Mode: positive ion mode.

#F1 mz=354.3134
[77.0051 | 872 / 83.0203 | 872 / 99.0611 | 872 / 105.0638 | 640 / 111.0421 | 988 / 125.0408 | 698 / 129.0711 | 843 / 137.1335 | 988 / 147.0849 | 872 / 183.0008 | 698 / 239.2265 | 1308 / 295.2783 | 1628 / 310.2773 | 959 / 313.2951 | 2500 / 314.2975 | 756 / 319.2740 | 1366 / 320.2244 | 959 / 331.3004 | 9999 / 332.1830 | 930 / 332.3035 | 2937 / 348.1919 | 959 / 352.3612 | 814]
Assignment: Tentative composition C23H41NNa+. Another ion of the same compound would help confirm this. Some main peaks are unassigned, so the spectrum may be mixed. It comes off at 4.7 min.

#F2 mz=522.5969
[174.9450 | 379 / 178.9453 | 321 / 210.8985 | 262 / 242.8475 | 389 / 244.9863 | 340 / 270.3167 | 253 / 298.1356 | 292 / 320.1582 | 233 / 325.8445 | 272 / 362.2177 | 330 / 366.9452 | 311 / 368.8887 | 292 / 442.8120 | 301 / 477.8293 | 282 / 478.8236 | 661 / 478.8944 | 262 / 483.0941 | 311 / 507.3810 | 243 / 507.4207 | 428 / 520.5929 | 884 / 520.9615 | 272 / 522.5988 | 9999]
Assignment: Tentative composition C36H76N+. It comes off at 5.4 min.

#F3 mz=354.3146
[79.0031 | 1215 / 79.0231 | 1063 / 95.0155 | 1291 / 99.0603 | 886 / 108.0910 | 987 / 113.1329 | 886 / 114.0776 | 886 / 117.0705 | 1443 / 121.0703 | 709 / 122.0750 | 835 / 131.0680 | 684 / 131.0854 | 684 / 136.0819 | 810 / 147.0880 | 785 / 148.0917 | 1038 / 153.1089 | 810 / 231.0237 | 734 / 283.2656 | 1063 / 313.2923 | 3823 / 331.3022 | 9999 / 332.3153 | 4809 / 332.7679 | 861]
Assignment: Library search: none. No confident formula. Small ions: 131.0854 C10H11+, 113.1329 C8H17+. It comes off at 5.3 min.

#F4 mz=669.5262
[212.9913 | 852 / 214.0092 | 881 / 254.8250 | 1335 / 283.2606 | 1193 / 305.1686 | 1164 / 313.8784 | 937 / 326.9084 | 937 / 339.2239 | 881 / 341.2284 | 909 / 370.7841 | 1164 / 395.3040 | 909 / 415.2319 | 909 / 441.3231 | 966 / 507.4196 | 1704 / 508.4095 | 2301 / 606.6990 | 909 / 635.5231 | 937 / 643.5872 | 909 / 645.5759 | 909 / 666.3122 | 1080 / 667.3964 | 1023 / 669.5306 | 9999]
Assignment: Tentative composition C34H73N2O10+. Another ion of the same compound would help confirm this. It comes off at 5.2 min.

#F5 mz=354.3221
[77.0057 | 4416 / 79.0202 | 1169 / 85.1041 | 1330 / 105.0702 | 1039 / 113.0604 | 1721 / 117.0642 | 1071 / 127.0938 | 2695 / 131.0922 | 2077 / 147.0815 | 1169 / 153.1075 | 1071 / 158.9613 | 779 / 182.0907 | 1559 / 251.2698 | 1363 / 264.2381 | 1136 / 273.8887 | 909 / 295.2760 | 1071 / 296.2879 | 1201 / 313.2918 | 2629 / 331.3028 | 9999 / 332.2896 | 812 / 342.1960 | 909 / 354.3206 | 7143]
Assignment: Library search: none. No confident formula. Small ions: 117.0642 C4H9N2O2+, 105.0702 C8H9+. It comes off at 5.0 min.

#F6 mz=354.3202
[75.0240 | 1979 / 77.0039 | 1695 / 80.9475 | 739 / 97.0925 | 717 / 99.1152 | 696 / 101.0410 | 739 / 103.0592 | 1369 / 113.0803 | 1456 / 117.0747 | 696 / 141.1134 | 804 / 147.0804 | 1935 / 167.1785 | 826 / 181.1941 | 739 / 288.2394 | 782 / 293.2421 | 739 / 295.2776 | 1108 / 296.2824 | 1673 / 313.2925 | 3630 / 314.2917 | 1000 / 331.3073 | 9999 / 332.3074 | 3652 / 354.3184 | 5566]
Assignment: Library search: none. No confident formula. Small ions: 167.1785 C12H23+, 113.0803 C4H9N4+, 99.1152 C7H15+. It comes off at 5.0 min.

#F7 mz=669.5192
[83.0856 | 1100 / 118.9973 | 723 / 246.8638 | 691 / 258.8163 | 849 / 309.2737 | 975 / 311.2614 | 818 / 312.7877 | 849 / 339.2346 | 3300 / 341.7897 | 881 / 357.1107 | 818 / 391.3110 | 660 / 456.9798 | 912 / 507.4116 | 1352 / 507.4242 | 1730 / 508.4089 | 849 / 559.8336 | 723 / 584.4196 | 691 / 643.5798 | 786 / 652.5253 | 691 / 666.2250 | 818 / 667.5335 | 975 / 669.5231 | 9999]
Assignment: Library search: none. No confident formula. Small ions: 83.0856 C6H11+. It comes off at 5.2 min.

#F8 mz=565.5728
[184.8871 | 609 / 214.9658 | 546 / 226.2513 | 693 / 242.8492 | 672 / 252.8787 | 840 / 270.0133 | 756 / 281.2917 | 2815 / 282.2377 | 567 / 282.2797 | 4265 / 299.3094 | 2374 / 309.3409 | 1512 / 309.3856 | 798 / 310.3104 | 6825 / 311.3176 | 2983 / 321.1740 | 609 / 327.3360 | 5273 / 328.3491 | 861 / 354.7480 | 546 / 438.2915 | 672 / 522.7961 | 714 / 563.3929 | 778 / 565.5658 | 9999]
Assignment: Tentatively N-[2-(hexadecanoylamino)ethyl]octadecanamide, CCCCCCCCCCCCCCCCCC(=O)NCCNC(=O)CCCCCCCCCCCCCCC or a related isomer (C36H72N2O2, [M+H]+). This scan alone may not settle the call. Estimated probability 0.68. It comes off at 5.3 min.
Peaks: 226.2513: C15H32N+ | 281.2917: C18H37N2+ | 282.2797: C18H36NO+ | 310.3104: C20H40NO+ | 327.3360: C20H43N2O+ | 565.5658: C36H73N2O2+ precursor
Possible structures for C36H72N2O2 [M+H]+ (probability): N-[2-(hexadecanoylamino)ethyl]octadecanamide, CCCCCCCCCCCCCCCCCC(=O)NCCNC(=O)CCCCCCCCCCCCCCC 68% | something else 32%

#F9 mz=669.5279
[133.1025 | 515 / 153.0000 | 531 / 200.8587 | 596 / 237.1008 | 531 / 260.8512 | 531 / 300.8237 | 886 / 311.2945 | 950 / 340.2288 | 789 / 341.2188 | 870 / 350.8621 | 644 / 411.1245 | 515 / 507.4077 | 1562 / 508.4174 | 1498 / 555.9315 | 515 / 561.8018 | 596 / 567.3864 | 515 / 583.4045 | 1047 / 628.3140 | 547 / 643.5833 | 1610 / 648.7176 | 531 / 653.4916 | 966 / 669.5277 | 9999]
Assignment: Tentative composition C34H73N2O10+. Another ion of the same compound would help confirm this. It comes off at 5.4 min.

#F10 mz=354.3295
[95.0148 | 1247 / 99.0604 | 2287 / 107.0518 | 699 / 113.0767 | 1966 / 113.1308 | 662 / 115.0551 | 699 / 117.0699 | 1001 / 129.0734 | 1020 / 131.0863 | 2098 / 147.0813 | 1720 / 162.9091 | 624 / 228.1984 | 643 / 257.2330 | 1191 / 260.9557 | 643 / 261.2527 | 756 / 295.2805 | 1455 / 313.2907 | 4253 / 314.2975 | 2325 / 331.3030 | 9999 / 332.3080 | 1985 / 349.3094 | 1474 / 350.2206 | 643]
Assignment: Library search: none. No confident formula. Small ions: 117.0699 C9H9+, 113.1308 C8H17+. It comes off at 5.3 min.

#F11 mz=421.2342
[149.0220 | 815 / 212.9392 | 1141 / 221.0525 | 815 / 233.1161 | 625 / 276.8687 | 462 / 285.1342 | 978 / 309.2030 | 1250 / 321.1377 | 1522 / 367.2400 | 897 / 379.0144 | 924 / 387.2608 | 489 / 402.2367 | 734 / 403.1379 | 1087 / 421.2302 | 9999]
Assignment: Tentative composition C18H39NaO7P+. It comes off at 4.6 min.

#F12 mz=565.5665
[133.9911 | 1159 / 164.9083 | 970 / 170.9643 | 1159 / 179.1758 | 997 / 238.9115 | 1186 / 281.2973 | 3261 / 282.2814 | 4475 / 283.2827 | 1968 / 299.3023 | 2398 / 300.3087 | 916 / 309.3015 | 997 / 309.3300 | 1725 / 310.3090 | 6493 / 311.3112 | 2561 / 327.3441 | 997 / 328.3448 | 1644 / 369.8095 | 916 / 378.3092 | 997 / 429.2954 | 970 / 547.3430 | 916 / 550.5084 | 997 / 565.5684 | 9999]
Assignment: Tentative composition C36H73N2O2+. It comes off at 5.2 min.

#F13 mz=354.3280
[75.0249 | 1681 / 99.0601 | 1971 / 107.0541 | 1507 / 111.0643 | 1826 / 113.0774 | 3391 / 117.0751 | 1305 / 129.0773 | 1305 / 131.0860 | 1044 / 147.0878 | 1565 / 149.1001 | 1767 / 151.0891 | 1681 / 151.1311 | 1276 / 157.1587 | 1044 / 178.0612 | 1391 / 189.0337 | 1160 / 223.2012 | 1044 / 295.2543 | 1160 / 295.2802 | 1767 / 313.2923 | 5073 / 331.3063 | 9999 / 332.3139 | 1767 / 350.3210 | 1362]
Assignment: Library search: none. No confident formula. Mass differences fit C3H9N to 295.2543. Small ions: 111.0643 C4H7N4+. It comes off at 5.4 min.

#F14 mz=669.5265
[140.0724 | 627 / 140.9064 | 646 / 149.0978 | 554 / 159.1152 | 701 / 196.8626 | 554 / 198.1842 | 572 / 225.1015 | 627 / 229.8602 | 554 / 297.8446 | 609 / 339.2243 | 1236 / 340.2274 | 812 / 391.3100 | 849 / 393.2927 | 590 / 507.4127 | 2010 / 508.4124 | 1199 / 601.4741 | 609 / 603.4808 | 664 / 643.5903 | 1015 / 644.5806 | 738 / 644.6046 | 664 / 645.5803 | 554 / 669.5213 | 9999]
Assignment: Tentative composition C34H73N2O10+. Another ion of the same compound would help confirm this. It comes off at 5.3 min.

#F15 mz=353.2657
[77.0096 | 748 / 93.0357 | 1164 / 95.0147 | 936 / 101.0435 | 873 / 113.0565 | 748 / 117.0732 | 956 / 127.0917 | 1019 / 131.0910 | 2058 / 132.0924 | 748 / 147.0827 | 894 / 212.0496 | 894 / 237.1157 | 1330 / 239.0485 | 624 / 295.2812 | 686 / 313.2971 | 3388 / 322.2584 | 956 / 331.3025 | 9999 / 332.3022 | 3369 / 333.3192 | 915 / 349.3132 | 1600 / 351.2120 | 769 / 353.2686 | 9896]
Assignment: Tentative composition C19H38NaO4+. Another ion of the same compound would help confirm this. Some main peaks are unassigned, so the spectrum may be mixed. It comes off at 5.2 min.

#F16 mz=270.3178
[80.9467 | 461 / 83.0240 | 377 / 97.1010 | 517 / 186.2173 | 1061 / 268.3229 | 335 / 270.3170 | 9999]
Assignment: Tentative composition C18H40N+. This scan alone may not settle the call. It comes off at 4.1 min.

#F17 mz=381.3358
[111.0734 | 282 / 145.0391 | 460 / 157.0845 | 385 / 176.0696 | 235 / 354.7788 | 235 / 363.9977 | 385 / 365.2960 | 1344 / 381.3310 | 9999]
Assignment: Tentative composition C24H45O3+. Another ion of the same compound would help confirm this. It comes off at 5.2 min.

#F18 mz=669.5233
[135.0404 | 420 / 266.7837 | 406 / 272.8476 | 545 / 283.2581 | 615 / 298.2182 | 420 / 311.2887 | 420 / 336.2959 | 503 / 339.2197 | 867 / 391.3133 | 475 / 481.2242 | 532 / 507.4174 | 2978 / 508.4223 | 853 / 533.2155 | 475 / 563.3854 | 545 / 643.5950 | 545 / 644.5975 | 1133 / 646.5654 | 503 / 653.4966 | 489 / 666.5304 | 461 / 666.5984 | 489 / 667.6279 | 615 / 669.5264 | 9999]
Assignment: Tentative composition C34H73N2O10+. Another ion of the same compound would help confirm this. It comes off at 5.3 min.

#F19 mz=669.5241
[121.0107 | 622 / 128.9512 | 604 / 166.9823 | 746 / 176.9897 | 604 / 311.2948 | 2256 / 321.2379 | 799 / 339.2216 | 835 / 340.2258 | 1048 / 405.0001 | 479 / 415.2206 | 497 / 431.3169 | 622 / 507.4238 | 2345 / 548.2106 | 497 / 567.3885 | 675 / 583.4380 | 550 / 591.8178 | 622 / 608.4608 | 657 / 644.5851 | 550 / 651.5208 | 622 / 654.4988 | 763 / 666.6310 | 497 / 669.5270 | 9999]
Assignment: Tentative composition C34H73N2O10+. Another ion of the same compound would help confirm this. Estimated probability 0.54. It comes off at 5.3 min.
Peaks: 166.9823: C3H3O8+ | 311.2948: C20H39O2+ | 340.2258: C22H30NO2+ | 507.4238: C28H59O7+ | 583.4380: C30H63O10+ (loss of C4H10N2) | 669.5270: C34H73N2O10+ precursor

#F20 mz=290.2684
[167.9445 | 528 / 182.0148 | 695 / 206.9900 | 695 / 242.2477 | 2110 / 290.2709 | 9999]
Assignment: Tentative composition C16H36NO3+. Estimated probability 0.55. It comes off at 3.7 min.
Peaks: 242.2477: C15H32NO+ (loss of CH4O2) | 290.2709: C16H36NO3+ precursor

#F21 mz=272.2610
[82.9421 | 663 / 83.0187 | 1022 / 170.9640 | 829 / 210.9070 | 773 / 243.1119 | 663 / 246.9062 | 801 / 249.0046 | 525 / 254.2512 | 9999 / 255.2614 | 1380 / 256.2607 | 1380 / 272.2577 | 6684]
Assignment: Composition C16H34NO2+; not identified further. This scan alone may not settle the call. It comes off at 3.8 min.

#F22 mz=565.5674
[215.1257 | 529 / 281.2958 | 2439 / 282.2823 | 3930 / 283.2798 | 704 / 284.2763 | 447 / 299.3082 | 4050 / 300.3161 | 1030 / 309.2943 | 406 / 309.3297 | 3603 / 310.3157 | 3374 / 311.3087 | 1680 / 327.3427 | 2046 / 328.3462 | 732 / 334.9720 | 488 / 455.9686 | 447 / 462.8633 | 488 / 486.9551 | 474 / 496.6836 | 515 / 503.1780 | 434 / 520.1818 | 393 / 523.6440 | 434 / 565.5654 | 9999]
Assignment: Tentative composition C36H73N2O2+. It comes off at 5.3 min.

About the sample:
Organism: Homo sapiens
Instrument: maXis
This injection: run type: standard
Dataset: DrugMetabolism
Repository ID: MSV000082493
